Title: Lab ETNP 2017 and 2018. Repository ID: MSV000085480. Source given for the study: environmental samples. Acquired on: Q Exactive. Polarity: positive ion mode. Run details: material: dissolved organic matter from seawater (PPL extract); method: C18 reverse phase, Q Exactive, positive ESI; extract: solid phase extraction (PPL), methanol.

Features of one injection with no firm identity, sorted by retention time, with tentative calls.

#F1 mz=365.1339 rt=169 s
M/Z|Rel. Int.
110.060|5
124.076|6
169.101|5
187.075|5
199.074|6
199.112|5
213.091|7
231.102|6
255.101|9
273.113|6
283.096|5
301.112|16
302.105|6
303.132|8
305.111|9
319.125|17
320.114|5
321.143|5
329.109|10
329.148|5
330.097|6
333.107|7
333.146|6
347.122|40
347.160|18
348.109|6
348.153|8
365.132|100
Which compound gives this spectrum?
Precursor loses CH4O to 333.107, H2O + NH3 to 330.097, CO2 to 321.143. Low-mass fragments fit 169.101 C13H13+, 124.076 C7H10NO+, 110.060 C6H8NO+. No confident formula. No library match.

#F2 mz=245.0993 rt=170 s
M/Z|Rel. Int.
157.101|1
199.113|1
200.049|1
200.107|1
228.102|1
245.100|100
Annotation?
Composition C9H18NaO6+; not identified further. This ion alone may not settle the call.

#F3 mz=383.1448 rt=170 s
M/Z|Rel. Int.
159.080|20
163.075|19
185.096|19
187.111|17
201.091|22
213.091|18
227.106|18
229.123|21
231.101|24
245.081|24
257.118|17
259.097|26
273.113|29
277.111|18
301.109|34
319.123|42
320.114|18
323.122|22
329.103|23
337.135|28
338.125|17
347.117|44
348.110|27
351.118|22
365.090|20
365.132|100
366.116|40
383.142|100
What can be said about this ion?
Precursor loses CH4O to 351.118. No confident formula. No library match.

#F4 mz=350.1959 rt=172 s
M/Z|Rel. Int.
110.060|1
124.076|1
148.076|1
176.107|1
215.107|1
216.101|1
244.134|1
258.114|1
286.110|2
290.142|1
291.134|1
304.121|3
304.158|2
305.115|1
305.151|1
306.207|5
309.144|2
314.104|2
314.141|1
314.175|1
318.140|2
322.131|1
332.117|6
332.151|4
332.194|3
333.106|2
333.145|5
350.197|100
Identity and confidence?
Likely metal adduct ion.

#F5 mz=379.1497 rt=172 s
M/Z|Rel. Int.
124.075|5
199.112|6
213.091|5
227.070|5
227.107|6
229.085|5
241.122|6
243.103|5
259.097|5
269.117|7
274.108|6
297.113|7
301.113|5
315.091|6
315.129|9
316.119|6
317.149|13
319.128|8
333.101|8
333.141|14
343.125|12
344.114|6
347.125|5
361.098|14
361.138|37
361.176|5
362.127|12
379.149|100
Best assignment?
Best ion formula, uncertain: C18H23N2O7+. This spectrum alone may not be enough to confirm it.
Peak formulas, by exact mass: 379.149 precursor; 361.138 C18H21N2O6+ (H2O lost); 347.125 C17H19N2O6+ (CH4O lost); 344.114 C18H18NO6+ (H2O + NH3 lost); 319.128 C16H19N2O5+ (C2H4O2 lost); 317.149 C17H21N2O4+ (CH2O3 lost); 316.119 C17H18NO5+ (CH5NO2 lost); 274.108 C15H16NO4+; 269.117 C17H17O3+; 241.122 C16H17O2+; 229.085 C14H13O3+; 227.107 C15H15O2+; 227.070 C14H11O3+; 213.091 C14H13O2+; 199.112 C14H15O+; 124.075 C7H10NO+

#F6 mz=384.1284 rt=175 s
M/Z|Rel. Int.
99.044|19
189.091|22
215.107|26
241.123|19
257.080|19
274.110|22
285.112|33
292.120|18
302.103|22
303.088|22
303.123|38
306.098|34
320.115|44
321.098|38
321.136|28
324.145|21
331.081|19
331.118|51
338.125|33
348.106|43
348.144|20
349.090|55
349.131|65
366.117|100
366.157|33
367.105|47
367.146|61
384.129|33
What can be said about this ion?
Best ion formula, uncertain: C17H22NO9+.

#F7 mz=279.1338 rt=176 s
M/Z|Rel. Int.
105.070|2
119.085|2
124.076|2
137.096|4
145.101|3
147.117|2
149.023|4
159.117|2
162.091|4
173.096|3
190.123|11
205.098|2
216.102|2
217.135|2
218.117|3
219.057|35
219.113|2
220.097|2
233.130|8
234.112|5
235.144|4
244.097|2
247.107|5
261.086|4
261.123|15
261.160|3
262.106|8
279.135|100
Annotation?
Best ion formula, uncertain: C14H19N2O4+. This scan alone may not settle the call.

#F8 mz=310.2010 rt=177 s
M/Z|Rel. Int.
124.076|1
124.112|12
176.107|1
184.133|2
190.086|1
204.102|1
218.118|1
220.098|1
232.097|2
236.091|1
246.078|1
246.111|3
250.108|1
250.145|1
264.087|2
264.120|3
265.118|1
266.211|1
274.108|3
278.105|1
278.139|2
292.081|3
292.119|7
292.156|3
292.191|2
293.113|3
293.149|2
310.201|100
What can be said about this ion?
Best ion formula, uncertain: C17H28NO4+. This scan alone may not settle the call.

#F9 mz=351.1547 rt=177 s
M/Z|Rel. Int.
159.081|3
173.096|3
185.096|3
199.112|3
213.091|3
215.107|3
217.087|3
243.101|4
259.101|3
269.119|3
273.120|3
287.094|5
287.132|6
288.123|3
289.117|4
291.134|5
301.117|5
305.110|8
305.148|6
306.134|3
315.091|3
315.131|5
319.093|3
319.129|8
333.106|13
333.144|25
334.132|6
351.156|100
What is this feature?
Best ion formula, uncertain: C17H23N2O6+.
Peak formulas, by exact mass: 351.156 precursor; 333.144 C17H21N2O5+ (H2O lost); 319.129 C16H19N2O5+ (CH4O lost); 306.134 C16H20NO5+ (CH3NO lost); 305.148 C16H21N2O4+ (CH2O2 lost); 291.134 C15H19N2O4+ (C2H4O2 lost); 288.123 C16H18NO4+ (CH5NO2 lost); 273.120 C12H19NO6+•; 243.101 C15H15O3+; 217.087 C13H13O3+; 215.107 C14H15O2+; 213.091 C14H13O2+; 199.112 C14H15O+; 185.096 C13H13O+; 173.096 C12H13O+; 159.081 C11H11O+

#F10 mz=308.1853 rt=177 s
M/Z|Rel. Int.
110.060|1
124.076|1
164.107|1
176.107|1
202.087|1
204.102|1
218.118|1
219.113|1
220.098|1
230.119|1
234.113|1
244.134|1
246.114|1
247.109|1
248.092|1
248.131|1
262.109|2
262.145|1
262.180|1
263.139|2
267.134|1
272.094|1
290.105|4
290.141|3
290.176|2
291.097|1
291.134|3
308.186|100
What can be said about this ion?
Composition C17H26NO4+; not identified further. This scan alone may not settle the call.

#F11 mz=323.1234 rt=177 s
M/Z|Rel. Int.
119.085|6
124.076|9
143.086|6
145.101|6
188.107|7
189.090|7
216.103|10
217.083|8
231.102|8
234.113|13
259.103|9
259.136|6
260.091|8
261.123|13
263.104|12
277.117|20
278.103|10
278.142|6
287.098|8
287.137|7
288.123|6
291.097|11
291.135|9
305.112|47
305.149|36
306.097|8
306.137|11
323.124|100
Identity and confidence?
Ion C15H19N2O6+, likely [M+H]+ of C15H18N2O6; structure open.
Peak formulas, by exact mass: 323.124 precursor; 306.097 C15H16NO6+ (NH3 lost); 305.112 C15H17N2O5+ (H2O lost); 291.097 C14H15N2O5+ (CH4O lost); 278.103 C14H16NO5+ (CH3NO lost); 261.123 C14H17N2O3+ (CH2O3 lost); 234.113 C13H16NO3+ (C2H3NO3 lost); 231.102 C14H15O3+ (CH4N2O3 lost); 216.103 C13H14NO2+; 188.107 C12H14NO+; 145.101 C11H13+; 143.086 C11H11+; 124.076 C7H10NO+; 119.085 C9H11+

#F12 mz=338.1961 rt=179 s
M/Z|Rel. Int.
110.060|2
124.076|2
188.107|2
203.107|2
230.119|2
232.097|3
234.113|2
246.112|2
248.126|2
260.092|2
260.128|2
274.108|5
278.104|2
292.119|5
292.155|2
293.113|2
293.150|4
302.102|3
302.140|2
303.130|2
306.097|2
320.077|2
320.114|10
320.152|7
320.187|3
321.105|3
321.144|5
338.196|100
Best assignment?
Best ion formula, uncertain: C18H28NO5+. This ion alone may not settle the call.

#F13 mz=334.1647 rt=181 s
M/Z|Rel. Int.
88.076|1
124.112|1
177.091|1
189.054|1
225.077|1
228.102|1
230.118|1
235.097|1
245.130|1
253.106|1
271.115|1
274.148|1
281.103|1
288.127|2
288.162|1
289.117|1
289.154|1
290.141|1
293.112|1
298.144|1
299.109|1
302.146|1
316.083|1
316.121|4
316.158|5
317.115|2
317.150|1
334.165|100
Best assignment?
Best ion formula, uncertain: C18H24NO5+. This scan alone may not settle the call.

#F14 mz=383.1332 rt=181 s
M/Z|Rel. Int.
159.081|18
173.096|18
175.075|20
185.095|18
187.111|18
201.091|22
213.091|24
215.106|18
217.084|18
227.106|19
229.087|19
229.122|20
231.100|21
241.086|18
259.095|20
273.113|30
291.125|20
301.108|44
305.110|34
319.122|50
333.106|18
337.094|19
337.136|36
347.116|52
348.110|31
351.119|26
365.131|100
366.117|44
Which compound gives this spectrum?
No confident formula. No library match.

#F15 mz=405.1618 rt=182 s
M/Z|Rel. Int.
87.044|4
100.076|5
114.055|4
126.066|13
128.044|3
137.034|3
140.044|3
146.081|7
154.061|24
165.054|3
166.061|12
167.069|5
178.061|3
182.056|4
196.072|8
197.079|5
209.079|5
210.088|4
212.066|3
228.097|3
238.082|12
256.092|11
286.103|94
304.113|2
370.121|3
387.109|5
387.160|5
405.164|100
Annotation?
Low-mass fragments fit 154.061 C6H8N3O2+, 146.081 C6H12NO3+, 126.066 C5H8N3O+, 100.076 C5H10NO+. Formula candidates: C15H25N4O9+ 0.45. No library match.
